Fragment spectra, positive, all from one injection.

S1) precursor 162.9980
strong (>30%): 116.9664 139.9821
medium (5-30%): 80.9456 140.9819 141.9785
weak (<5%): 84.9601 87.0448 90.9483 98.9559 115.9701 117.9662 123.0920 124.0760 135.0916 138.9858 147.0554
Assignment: Likely inorganic or metal-containing ion. Observed at 0.6 min.

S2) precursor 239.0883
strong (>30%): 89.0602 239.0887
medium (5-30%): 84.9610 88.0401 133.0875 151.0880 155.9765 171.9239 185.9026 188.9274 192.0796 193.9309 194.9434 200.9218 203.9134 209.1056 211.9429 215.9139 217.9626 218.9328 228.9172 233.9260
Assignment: Tentative composition C10H16NaO5+. Another ion of the same compound would help confirm this. Some main peaks are unassigned, so the spectrum may be mixed. Observed at 0.7 min.

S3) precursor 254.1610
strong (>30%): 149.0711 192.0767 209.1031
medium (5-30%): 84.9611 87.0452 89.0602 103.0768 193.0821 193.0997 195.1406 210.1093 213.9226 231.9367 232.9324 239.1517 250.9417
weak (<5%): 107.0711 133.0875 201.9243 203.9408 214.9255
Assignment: Mass differences fit C2H7N to 209.1031. Small ions: 103.0768 C5H11O2+, 89.0602 C4H9O2+. Observed at 0.7 min.

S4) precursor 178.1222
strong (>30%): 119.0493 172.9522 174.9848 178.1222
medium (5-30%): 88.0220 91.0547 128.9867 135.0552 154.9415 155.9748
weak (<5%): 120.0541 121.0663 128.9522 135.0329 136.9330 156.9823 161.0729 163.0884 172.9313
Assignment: Tentative composition C11H16NO+. Some main peaks are unassigned, so the spectrum may be mixed. Observed at 0.7 min.

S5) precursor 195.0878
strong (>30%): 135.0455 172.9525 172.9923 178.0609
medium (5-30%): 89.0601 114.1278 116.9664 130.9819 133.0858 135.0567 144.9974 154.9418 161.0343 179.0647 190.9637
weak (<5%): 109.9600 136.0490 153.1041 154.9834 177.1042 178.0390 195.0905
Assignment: The ion is C8H11N4O2+. Observed at 0.6 min.

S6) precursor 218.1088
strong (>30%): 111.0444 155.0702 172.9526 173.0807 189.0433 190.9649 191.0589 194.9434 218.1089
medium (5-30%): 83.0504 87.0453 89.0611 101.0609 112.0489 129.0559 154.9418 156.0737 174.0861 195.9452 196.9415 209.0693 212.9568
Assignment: Tentative composition C10H17O5+. What was isolated is the M+1 isotope of that ion. Observed at 0.6 min.

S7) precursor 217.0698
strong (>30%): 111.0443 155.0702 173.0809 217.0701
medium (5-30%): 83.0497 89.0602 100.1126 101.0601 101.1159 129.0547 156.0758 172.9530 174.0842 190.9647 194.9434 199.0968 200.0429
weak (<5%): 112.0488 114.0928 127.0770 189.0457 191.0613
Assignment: Tentative composition C8H10N4NaO2+. Another ion of the same compound would help confirm this. Observed at 0.6 min.
Fragment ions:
- 83.0497 C5H7O+
- 101.0601 C5H9O2+
- 111.0443 C6H7O2+
- 173.0809 C7H10N4Na+ (loss of CO2)
- 200.0429 C8H7N3NaO2+ (loss of NH3)
- 217.0701 C8H10N4NaO2+ precursor

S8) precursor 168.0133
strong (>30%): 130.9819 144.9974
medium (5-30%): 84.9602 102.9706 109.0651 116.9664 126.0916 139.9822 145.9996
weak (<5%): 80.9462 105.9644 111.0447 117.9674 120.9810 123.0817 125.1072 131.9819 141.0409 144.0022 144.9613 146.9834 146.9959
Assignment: Likely inorganic or metal-containing ion. This scan alone may not settle the call. Observed at 0.7 min.

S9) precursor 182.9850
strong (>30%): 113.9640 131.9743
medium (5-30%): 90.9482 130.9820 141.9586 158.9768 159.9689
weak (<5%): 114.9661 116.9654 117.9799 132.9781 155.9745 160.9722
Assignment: Likely inorganic or metal-containing ion. Observed at 0.7 min.

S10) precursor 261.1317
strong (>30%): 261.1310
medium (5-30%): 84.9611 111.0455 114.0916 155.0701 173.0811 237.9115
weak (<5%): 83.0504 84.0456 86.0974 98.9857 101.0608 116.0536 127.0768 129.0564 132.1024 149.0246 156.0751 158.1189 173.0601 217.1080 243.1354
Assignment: Reads as magnesium adduct ion (MgC12H19N3O2+). Observed at 0.7 min.

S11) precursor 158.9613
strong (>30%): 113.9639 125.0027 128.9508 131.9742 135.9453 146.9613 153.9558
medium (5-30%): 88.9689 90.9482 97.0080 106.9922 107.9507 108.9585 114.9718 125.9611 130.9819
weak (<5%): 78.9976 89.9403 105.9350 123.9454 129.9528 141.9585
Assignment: Likely inorganic or metal-containing ion. Observed at 0.7 min.

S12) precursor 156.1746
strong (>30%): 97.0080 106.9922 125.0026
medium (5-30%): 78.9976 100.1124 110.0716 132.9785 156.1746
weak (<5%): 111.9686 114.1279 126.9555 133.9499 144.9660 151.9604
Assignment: The ion is C10H22N+. Some main peaks are unassigned, so the spectrum may be mixed. Observed at 0.7 min.

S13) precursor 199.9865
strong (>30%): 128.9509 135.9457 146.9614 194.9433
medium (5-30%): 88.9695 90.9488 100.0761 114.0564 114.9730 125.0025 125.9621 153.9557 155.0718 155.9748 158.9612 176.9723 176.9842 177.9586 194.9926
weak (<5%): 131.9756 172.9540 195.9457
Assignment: Likely inorganic or metal-containing ion. Observed at 0.7 min.

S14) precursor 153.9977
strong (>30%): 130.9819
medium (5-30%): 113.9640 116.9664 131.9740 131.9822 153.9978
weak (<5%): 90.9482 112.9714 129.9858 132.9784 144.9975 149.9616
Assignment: Likely inorganic or metal-containing ion. Observed at 0.8 min.

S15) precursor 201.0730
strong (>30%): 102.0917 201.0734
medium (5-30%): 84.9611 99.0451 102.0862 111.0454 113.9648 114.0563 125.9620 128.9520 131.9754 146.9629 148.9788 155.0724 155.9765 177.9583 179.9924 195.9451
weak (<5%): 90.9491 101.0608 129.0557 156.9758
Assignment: Tentative composition C7H14NaO5+. The call may need more than this one scan. Some main peaks are unassigned, so the spectrum may be mixed. Observed at 0.7 min.

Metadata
Source: Homo sapiens
MS platform: Q Exactive
Preparation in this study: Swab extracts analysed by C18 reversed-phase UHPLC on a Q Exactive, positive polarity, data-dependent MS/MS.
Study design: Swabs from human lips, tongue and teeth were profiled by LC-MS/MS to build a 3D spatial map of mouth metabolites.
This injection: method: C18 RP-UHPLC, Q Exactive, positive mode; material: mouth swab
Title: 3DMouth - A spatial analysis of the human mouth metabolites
